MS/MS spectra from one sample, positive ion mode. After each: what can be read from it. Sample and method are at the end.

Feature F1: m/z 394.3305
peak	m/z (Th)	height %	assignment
1	132.1020	100	C6H14NO2+
2	86.0964	35	C5H12N+
3	348.3263	9	C23H42NO+ loss of CH2O2
4	121.1041	7
5	392.3274	7
6	163.1429	6
7	264.2329	5	C17H30NO+
8	217.1993	5
9	149.1303	4
10	161.1380	4
A weak lead: FA 18:2 amide of leucine, C24H43NO3, [M+H]+. A better scan would help confirm this. It comes off at 435 s.

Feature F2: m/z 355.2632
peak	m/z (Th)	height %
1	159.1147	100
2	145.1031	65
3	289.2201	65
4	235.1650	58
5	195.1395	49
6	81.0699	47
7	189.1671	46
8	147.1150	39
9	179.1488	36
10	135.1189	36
By mass alone: 81.0699 C6H9+. No confident formula. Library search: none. It comes off at 594 s.

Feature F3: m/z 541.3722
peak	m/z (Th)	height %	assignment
1	541.3708	100	precursor
2	227.2000	23	C14H27O2+
3	255.2319	21	C16H31O2+
4	228.2037	14
5	177.1127	4
6	117.0892	3
7	133.0844	3
8	211.2089	3
9	523.2910	3
10	229.2075	3
Best ion formula, uncertain: C30H53O8+. It comes off at 404 s.
Structure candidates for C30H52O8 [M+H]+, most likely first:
- CCCCCCCCCCCC(=O)OCCOCCOCCOCCOCCOCCOc1ccccc1, p=0.14
- not listed, p=0.86

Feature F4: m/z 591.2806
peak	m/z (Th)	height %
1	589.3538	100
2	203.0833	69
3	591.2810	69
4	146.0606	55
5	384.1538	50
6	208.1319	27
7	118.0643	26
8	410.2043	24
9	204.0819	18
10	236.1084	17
By mass alone: 118.0643 C8H8N+. No confident formula. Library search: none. It comes off at 284 s.

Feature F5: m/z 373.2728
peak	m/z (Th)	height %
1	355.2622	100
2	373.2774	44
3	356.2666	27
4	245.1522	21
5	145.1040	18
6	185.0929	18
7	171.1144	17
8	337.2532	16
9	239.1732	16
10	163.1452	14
Ion formula C24H37O3+; adduct and structure open. It comes off at 563 s.

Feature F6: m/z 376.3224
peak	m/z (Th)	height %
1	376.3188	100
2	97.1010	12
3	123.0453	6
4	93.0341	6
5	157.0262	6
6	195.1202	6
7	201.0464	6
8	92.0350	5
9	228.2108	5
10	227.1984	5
Best ion formula, uncertain: C24H42NO2+. A better scan would help confirm this. It comes off at 506 s.

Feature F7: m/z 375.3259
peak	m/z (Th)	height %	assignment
1	375.3257	100	precursor
2	123.0437	81	C7H7O2+
3	124.0522	23	C7H8O2+•
4	111.0449	8
5	163.0767	7
6	292.2358	6
7	373.3134	6
8	177.1003	5
9	288.0020	4
10	291.2305	4	C19H31O2+ loss of C6H12
Best ion formula, uncertain: C25H43O2+. It comes off at 496 s.

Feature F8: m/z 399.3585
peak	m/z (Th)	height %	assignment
1	296.2941	100	C19H38NO+
2	297.2959	20
3	399.3585	12	precursor
[M+H]+ of C23H46N2O3; a weak lead is pendecamaine, CCCCCCCCCCCCCCCC(=O)NCCC[N+](C)(C)CC(=O)[O-] or something close to it. A better scan would help confirm this. It comes off at 355 s.
Structure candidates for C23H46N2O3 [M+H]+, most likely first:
- pendecamaine, CCCCCCCCCCCCCCCC(=O)NCCC[N+](C)(C)CC(=O)[O-], p=0.61
- not listed, p=0.39

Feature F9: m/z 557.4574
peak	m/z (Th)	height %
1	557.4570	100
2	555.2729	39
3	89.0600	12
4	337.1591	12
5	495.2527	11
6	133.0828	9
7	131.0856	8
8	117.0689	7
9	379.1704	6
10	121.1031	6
Best ion formula, uncertain: C36H61O4+. It comes off at 346 s.

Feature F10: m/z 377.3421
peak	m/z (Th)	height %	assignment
1	377.3391	100	precursor
2	124.0509	32	C7H8O2+•
3	227.1982	14
4	111.0418	12
5	85.1012	7	C6H13+
6	273.2242	3
7	152.0831	3	C9H12O2+•
8	259.0747	3
9	375.2617	3
10	329.3197	3	C24H41+ loss of CH4O2
Ion C25H45O2+, likely [M+H]+ of C25H44O2; structure open. It comes off at 521 s.
Structure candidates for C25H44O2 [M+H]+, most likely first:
- 5-Nonadecylresorcinol, CCCCCCCCCCCCCCCCCCCc1cc(O)cc(O)c1, p=0.38
- 4-nonadecoxyphenol, CCCCCCCCCCCCCCCCCCCOc1ccc(O)cc1, p=0.21
- 3-nonadecoxyphenol, CCCCCCCCCCCCCCCCCCCOc1cccc(O)c1, p=0.04
- not listed, p=0.37

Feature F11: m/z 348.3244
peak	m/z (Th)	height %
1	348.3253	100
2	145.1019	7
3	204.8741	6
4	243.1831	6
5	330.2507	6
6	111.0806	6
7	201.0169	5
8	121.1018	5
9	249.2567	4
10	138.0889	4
Best ion formula, uncertain: C23H42NO+. A better scan would help confirm this. It comes off at 495 s.

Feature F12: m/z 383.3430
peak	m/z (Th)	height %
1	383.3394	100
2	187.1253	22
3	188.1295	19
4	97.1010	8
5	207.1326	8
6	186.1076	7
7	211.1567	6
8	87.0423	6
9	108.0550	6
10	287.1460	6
Best ion formula, uncertain: C26H43N2+. A better scan would help confirm this. It comes off at 588 s.

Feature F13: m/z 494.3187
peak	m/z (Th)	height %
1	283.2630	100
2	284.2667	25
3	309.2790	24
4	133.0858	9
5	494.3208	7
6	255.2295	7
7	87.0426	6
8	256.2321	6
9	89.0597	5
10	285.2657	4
By mass alone: 133.0858 C6H13O3+, 89.0597 C4H9O2+. No confident formula. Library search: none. It comes off at 447 s.

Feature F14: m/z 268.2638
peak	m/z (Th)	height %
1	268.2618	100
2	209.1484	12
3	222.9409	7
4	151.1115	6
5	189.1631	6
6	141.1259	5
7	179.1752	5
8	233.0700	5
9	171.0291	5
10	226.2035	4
Best ion formula, uncertain: C17H34NO+. A better scan would help confirm this. It comes off at 318 s.

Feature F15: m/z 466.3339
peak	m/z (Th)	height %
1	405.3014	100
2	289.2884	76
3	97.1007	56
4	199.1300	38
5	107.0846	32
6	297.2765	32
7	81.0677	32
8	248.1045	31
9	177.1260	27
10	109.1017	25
By mass alone: 109.1017 C8H13+, 107.0846 C8H11+, 97.1007 C7H13+. No confident formula. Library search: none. It comes off at 467 s.

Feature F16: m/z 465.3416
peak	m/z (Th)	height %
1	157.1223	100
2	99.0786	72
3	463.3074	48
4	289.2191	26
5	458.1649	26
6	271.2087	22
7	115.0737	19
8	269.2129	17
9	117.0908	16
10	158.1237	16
Best ion formula, uncertain: C24H49O8+. Much of the strong signal is not assigned to this ion. It comes off at 320 s.

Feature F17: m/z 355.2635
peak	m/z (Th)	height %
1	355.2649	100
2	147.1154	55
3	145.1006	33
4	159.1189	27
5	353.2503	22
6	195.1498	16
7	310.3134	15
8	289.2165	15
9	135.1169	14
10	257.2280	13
By mass alone: 145.1006 C11H13+, 135.1169 C10H15+. No confident formula. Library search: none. It comes off at 532 s.

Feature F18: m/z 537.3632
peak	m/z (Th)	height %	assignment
1	227.2011	100	C14H27O2+
2	228.2022	15
3	255.2290	7
4	89.0596	6	C4H9O2+
5	534.3382	5
6	133.0839	4
7	535.3311	3
Ion C27H53O10+, likely [M+H]+ of C27H52O10; structure open. It comes off at 403 s.
Structure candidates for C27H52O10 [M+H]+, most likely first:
- CCCCCCCCCCCC(=O)OCCOCCOCCOCCOCCOCCOCCC(=O)O, p=0.24
- CCCCCCCCCCCC(=O)OCCOCCOCCOCCOCCOCCOCC(=O)OC, p=0.14
- CCCCCCCCCCCC(=O)OCCOCCC(OCCO)C1OCC(OCCO)C1OCCO, p=0.03
- not listed, p=0.59

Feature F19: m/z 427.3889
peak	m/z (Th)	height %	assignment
1	324.3261	100	C21H42NO+
2	325.3285	19
3	427.3858	11	precursor
Ion C25H51N2O3+, likely [M+H]+ of C25H50N2O3; structure open. It comes off at 392 s.
Structure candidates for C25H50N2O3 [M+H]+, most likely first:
- carboxymethyl-dimethyl-[3-(octadecanoylamino)propyl]azanium, CCCCCCCCCCCCCCCCCC(=O)NCCC[N+](C)(C)CC(=O)[O-], p=0.44
- CC(C)CCCCCCCCCCCCCCC(=O)NCCC[N+](C)(C)CC(=O)[O-], p=0.10
- CC(C)CCCCCCCCCCCCCCC(=O)NCCC[N+]1([O-])CCOCC1, p=0.04
- not listed, p=0.42

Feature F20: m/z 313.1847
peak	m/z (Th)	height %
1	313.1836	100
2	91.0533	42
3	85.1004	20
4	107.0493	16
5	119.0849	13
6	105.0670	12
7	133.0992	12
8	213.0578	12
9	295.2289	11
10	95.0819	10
Best ion formula, uncertain: C17H29O3S+. A better scan would help confirm this. It comes off at 310 s.

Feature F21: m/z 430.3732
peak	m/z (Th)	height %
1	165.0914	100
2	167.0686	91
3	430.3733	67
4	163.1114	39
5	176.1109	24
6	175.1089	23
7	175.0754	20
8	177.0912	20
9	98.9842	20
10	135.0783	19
By mass alone: 165.0914 C10H13O2+. No confident formula. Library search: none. It comes off at 561 s.

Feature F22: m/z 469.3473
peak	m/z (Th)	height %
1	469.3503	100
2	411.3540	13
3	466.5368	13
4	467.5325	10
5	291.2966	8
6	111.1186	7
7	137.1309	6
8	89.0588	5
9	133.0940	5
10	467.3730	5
By mass alone: 89.0588 C4H9O2+. Commonly read as 89.0588 (polyethylene glycol unit), though other structures fit. No confident formula. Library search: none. It comes off at 498 s.

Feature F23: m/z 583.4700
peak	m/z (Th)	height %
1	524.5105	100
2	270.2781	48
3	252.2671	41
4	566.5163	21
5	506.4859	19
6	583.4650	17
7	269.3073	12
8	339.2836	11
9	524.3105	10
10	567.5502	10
Best ion formula, uncertain: C36H64NaO4+. Another ion of the same compound would help confirm this. Much of the strong signal is not assigned to this ion. It comes off at 590 s.

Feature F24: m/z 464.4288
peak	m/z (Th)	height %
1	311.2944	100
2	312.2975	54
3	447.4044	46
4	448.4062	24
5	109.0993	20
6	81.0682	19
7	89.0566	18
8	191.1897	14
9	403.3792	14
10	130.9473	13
Best ion formula, uncertain: C26H58NO5+. A better scan would help confirm this. Much of the strong signal is not assigned to this ion. It comes off at 511 s.

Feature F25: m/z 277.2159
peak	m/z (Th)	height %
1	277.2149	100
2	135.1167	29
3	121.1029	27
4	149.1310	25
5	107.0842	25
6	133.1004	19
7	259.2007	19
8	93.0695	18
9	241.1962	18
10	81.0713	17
Ion formula C18H29O2+; adduct and structure open. It comes off at 326 s.

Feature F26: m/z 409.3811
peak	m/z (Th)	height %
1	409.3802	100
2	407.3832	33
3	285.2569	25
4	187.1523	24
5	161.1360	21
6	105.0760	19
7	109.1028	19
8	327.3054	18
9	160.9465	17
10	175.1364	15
Ion formula C30H49+; adduct and structure open. A better scan would help confirm this. Much of the strong signal is not assigned to this ion. It comes off at 550 s.

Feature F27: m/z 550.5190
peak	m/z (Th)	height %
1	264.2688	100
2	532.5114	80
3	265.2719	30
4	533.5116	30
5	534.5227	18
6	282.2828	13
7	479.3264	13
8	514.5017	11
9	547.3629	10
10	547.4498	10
Ion formula C35H68NO3+; adduct and structure open. A better scan would help confirm this. It comes off at 601 s.

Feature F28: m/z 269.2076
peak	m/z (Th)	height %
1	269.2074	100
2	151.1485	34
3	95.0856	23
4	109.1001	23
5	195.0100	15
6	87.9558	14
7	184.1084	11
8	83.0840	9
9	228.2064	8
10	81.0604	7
No confident formula. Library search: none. It comes off at 350 s.

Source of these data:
Species: Homo sapiens
Mass spectrometer: maXis
Study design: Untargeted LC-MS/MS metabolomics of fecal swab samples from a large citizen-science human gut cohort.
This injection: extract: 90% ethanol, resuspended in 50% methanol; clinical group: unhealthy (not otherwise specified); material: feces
Project: AmericanGut3K dataset
Keywords: Fecal
